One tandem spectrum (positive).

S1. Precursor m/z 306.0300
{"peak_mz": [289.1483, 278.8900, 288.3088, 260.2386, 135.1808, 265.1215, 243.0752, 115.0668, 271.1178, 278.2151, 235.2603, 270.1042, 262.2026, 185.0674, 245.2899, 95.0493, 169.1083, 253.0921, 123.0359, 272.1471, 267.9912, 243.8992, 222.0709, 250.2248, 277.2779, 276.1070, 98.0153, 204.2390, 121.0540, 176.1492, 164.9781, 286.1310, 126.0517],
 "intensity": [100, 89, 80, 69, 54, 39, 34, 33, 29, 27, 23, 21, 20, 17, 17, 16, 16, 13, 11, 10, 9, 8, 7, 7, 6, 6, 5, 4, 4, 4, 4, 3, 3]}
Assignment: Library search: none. No formula scored well. Low-mass fragments fit 95.0493 C6H7O+. Retention time: 10 s.

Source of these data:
Sample origin: Homo sapiens
MS platform: LTQ Velos ETD
Clinical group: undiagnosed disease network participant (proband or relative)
Method: LC-MS/MS lipidomics, positive mode
Material: blood plasma
Title: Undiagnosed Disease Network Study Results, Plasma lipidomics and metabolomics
